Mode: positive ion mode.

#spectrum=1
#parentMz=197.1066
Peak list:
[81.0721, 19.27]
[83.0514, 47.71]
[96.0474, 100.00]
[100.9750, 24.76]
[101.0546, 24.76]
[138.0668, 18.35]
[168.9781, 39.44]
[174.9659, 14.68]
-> Ion formula probably C13H13N2+. Retention 0.9 min.

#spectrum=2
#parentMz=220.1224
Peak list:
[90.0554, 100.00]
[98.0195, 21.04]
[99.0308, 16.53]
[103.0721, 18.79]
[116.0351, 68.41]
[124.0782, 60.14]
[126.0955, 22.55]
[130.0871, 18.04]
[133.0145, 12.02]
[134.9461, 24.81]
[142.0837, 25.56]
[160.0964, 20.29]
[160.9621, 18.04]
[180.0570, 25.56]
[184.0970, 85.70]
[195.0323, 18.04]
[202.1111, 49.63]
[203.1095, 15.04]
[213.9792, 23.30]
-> Losses from the precursor: H2O to 202.1111. Retention 1.8 min.

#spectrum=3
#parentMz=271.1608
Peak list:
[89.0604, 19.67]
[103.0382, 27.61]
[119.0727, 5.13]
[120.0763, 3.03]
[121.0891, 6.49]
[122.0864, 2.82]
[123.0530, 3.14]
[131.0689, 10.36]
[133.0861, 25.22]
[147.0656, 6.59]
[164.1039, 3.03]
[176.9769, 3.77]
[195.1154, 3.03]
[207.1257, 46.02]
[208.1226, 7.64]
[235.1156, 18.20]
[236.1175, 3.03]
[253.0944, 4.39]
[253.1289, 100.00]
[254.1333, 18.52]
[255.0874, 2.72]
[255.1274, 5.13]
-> Small ions: 103.0382 C4H7O3+. Retention 2.3 min.

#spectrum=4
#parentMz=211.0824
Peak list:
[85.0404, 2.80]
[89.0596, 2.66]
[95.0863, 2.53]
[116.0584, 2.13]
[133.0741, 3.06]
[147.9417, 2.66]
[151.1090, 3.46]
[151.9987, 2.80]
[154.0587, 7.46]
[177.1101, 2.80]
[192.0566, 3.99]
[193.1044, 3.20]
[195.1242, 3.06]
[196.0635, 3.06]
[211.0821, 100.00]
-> Ion formula probably C8H11N4O3+. Retention 2.3 min.

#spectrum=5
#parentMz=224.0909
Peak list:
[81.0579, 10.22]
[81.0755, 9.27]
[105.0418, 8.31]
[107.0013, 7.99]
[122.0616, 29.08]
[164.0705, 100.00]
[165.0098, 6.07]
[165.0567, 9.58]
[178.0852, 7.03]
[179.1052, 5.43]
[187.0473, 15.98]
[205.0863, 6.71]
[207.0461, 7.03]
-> Likely formula C11H13NO4 ([M+H]+, ion C11H14NO4+). Retention 2.6 min.
Peaks: 164.0705 C9H10NO2+ (loss of C2H4O2) | 178.0852 C10H12NO2+ (loss of CH2O2)

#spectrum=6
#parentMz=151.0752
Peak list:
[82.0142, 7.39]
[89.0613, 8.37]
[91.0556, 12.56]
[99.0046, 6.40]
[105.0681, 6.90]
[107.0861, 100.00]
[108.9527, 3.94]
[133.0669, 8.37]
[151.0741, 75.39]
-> Likely formula C9H10O2 ([M+H]+, ion C9H11O2+). A better scan would help confirm this. Retention 4.1 min.
Peaks: 107.0861 C8H11+ (loss of CO2) | 151.0741 C9H11O2+ precursor
Candidates for C9H10O2 [M+H]+, with the chance of each: 3,4-Dimethylbenzoic acid, Cc1ccc(C(=O)O)cc1C 0.09 | 3,5-dimethylbenzoic acid, Cc1cc(C)cc(C(=O)O)c1 0.05 | other 0.86

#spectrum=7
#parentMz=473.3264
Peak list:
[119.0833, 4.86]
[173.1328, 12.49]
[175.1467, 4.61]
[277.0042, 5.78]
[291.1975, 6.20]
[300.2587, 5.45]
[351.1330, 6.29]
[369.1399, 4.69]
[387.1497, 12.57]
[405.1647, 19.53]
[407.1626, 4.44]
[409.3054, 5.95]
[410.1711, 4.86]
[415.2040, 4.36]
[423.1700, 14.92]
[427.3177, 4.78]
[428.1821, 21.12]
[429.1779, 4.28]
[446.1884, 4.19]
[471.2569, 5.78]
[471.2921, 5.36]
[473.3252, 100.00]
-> Ion formula probably C29H45O5+. Retention 5.3 min.

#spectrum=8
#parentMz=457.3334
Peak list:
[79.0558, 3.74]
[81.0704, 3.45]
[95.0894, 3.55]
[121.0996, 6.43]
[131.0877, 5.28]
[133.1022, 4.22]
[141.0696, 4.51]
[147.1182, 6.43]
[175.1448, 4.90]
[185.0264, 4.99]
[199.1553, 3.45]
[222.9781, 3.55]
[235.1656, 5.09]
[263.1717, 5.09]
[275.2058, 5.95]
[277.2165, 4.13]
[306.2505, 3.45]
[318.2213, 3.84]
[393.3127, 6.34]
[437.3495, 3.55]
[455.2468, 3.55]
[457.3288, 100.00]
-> Ion formula probably C29H45O4+. A better scan would help confirm this. Retention 6.0 min.

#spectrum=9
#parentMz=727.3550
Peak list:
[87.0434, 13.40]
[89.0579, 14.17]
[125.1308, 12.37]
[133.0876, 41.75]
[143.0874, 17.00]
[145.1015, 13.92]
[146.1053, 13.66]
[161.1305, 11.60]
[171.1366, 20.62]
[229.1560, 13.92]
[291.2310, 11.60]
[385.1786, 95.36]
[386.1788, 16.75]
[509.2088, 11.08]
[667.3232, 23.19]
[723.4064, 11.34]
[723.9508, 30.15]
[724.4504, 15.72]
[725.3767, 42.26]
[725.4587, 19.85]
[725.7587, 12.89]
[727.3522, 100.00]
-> Small ions: 145.1015 C11H13+, 87.0434 C4H7O2+. Retention 6.1 min.

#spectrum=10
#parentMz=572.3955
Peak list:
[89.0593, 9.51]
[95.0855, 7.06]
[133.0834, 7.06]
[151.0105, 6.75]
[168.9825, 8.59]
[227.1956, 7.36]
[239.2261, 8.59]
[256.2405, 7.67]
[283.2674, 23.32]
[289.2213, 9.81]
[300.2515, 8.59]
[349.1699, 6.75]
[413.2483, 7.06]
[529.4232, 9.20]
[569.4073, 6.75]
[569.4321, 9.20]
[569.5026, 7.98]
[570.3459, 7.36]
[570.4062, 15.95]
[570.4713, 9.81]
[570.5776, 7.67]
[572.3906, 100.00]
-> Small ions: 95.0855 C7H11+, 89.0593 C4H9O2+. Retention 9.5 min.

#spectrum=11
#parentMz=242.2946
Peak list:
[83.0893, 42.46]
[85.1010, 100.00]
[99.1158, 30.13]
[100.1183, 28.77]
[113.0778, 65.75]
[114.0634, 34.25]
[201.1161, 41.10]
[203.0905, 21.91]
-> No confident match or formula. Retention 9.7 min.

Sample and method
Organism: Homo sapiens
Instrument: maXis
Study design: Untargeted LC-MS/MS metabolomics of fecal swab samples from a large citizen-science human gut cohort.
Material: feces
Extract: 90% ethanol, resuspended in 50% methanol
Clinical group: healthy
Title: AmericanGut3K dataset
